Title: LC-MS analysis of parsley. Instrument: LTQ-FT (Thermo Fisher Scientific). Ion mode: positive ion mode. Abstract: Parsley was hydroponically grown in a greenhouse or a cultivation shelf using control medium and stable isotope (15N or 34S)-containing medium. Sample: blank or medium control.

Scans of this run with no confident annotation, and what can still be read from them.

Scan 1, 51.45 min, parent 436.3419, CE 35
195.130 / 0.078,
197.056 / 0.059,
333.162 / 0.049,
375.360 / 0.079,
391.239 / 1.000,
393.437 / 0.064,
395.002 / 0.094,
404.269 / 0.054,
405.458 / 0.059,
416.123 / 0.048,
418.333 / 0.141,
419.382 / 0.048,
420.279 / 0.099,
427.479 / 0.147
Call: Best ion formula, uncertain: C26H46NO4+. A better scan would help confirm this. Some main peaks are unassigned, so the spectrum may be mixed.

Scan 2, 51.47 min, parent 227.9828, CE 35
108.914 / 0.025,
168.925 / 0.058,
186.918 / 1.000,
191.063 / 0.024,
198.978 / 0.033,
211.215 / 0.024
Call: Reads as inorganic or metal-containing ion.

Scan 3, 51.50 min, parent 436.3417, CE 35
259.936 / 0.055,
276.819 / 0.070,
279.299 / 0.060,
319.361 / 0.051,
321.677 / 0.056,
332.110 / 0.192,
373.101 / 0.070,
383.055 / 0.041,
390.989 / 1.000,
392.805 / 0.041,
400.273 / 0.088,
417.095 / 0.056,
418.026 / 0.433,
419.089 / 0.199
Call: Best ion formula, uncertain: C26H46NO4+. Some main peaks are unassigned, so the spectrum may be mixed.

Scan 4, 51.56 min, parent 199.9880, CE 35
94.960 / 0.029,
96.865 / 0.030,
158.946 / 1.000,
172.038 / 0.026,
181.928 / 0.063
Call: Reads as inorganic or metal-containing ion.

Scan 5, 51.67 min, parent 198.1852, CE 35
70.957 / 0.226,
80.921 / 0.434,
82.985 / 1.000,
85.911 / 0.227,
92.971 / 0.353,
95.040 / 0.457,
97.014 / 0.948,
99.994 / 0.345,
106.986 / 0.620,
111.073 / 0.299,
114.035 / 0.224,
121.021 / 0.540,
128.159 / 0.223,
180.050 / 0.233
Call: Best ion formula, uncertain: C12H24NO+. Some main peaks are unassigned, so the spectrum may be mixed.

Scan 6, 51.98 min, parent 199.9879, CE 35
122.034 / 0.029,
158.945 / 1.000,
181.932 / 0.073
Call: Reads as inorganic or metal-containing ion.

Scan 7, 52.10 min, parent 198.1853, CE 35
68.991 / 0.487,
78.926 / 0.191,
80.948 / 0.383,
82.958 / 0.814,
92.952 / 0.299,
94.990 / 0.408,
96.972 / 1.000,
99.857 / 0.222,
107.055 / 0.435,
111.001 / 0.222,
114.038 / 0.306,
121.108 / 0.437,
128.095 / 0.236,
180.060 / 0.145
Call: Best ion formula, uncertain: C12H24NO+. Some main peaks are unassigned, so the spectrum may be mixed.

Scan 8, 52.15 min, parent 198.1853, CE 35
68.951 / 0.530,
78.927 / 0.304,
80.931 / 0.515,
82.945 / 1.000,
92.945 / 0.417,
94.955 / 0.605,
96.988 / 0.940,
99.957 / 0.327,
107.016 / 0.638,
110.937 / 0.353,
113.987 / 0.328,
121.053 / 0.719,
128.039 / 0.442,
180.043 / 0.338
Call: Best ion formula, uncertain: C12H24NO+. Some main peaks are unassigned, so the spectrum may be mixed.

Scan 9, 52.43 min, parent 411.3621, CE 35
147.133 / 0.039,
157.195 / 0.045 <C11H25+>,
175.152 / 0.043,
183.143 / 0.030,
199.183 / 0.033,
201.127 / 0.047 <C14H17O+>,
206.243 / 0.033,
225.137 / 0.041,
253.249 / 0.063,
257.296 / 0.053,
308.236 / 0.035,
375.362 / 0.039,
393.350 / 1.000 <C29H45+ (H2O lost)>,
394.164 / 0.072
Call: Best ion formula, uncertain: C29H47O+.
Candidates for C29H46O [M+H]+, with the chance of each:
  4,4-Dimethylcholesta-8,14,24-trienol, CC(C)=CCCC(C)C1CC=C2C3=C(CCC21C)C1(C)CCC(O)C(C)(C)C1CC3: 0.24
  not listed: 0.76

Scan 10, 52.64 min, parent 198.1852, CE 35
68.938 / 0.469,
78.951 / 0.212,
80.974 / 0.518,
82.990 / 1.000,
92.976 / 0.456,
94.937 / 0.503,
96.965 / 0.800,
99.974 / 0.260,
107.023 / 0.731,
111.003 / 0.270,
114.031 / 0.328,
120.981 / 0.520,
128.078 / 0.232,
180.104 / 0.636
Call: Best ion formula, uncertain: C12H24NO+. Some main peaks are unassigned, so the spectrum may be mixed.

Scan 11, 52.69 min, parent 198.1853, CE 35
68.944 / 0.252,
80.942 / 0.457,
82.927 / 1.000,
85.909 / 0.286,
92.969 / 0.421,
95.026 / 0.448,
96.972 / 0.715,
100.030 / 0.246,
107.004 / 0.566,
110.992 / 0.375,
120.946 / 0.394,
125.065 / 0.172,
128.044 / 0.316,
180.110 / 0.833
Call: Best ion formula, uncertain: C12H24NO+. Some main peaks are unassigned, so the spectrum may be mixed.

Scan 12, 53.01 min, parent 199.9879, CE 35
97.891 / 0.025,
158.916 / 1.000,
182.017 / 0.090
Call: Reads as inorganic or metal-containing ion.

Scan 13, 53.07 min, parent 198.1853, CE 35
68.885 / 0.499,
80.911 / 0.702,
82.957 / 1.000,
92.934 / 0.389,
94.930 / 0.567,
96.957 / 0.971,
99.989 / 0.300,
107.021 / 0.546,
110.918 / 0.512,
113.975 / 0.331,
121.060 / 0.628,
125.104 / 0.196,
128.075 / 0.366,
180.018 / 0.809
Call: Best ion formula, uncertain: C12H24NO+. Some main peaks are unassigned, so the spectrum may be mixed.

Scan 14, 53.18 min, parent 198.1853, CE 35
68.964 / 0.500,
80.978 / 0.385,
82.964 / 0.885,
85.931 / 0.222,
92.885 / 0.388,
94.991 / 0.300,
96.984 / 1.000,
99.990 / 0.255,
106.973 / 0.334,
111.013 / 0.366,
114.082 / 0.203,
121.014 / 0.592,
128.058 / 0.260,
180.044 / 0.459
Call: Best ion formula, uncertain: C12H24NO+. Some main peaks are unassigned, so the spectrum may be mixed.

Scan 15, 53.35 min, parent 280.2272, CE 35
149.026 / 0.023,
166.978 / 0.049,
201.968 / 0.025,
205.076 / 0.031,
219.175 / 1.000 <C15H23O+ (C2H7NO lost)>,
236.287 / 0.021,
238.848 / 0.073,
250.098 / 0.022,
252.050 / 0.023,
256.711 / 0.049,
262.233 / 0.199
Call: Best ion formula, uncertain: C17H30NO2+.
Candidates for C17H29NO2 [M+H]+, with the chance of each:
  2,6-ditert-butyl-4-[(2-hydroxyethylamino)methyl]phenol, CC(C)(C)c1cc(CNCCO)cc(C(C)(C)C)c1O: 0.14
  not listed: 0.86

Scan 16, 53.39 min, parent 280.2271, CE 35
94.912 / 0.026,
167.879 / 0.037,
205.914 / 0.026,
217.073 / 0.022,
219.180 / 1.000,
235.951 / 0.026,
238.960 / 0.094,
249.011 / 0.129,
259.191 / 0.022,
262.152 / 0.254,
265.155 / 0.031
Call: Best ion formula, uncertain: C17H30NO2+. A better scan would help confirm this. Some main peaks are unassigned, so the spectrum may be mixed.

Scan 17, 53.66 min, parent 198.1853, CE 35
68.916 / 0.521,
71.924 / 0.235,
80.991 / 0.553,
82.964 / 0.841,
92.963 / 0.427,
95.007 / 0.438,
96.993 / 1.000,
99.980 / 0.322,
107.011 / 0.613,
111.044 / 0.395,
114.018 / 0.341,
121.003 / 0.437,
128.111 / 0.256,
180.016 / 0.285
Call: Best ion formula, uncertain: C12H24NO+. Some main peaks are unassigned, so the spectrum may be mixed.

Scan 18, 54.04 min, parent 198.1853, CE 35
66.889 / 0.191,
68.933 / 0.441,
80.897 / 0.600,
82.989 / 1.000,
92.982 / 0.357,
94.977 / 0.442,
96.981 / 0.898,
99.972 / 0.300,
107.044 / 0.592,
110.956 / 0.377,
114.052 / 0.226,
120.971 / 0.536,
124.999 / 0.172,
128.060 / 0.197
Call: Best ion formula, uncertain: C12H24NO+. Some main peaks are unassigned, so the spectrum may be mixed.

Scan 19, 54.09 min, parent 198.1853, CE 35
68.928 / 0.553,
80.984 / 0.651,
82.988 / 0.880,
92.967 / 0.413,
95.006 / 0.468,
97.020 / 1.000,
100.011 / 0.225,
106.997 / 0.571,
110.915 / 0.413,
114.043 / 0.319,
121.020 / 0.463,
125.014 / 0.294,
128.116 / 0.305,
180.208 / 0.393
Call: Best ion formula, uncertain: C12H24NO+. A better scan would help confirm this. Some main peaks are unassigned, so the spectrum may be mixed.

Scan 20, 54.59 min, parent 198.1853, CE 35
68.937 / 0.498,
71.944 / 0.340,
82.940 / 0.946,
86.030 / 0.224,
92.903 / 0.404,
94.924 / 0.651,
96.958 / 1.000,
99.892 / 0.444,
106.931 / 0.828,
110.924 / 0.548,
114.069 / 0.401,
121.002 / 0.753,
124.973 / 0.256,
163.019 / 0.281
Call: Best ion formula, uncertain: C12H24NO+. Some main peaks are unassigned, so the spectrum may be mixed.

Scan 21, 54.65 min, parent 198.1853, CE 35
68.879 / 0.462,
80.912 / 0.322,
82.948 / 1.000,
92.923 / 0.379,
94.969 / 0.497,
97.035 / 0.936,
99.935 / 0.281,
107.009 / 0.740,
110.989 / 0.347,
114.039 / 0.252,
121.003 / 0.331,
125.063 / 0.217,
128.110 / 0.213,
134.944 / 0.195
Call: Best ion formula, uncertain: C12H24NO+. Some main peaks are unassigned, so the spectrum may be mixed.

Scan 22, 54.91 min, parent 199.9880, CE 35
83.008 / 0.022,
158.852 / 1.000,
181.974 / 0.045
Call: Reads as inorganic or metal-containing ion.

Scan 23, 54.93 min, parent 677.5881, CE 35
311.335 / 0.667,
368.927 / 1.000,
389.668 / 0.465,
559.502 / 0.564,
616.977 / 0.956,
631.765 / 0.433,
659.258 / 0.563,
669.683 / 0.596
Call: Reads as inorganic or metal-containing ion. The spectrum may be mixed.

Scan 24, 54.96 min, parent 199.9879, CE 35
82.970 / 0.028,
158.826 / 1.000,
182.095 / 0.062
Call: Reads as inorganic or metal-containing ion. A better scan would help confirm this.

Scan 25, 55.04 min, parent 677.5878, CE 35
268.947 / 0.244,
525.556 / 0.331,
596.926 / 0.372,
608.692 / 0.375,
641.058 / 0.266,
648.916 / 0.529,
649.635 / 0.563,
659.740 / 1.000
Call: Reads as inorganic or metal-containing ion. The spectrum may be mixed.

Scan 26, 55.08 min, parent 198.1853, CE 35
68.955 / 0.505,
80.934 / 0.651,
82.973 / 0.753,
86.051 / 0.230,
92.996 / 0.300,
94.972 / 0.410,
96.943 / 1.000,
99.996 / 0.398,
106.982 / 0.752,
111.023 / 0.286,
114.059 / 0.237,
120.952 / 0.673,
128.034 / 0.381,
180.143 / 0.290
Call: No formula scored well. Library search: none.

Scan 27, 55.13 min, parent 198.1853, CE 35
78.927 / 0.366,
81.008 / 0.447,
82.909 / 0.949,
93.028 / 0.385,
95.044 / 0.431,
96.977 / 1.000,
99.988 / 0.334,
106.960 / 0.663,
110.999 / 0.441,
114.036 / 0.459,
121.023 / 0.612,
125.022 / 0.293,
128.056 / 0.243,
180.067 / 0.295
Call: Best ion formula, uncertain: C12H24NO+. Some main peaks are unassigned, so the spectrum may be mixed.

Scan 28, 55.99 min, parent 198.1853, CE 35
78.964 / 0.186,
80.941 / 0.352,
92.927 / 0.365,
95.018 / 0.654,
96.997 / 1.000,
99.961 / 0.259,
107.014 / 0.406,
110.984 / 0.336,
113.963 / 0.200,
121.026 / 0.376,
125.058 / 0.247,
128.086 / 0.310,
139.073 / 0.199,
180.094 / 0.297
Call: Best ion formula, uncertain: C12H24NO+. Some main peaks are unassigned, so the spectrum may be mixed.

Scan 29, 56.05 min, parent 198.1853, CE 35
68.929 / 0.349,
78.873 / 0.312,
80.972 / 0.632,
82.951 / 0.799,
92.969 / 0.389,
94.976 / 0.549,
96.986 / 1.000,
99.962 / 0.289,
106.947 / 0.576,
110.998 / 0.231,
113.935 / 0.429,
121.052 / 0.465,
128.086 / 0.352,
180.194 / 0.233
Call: Best ion formula, uncertain: C12H24NO+. Some main peaks are unassigned, so the spectrum may be mixed.
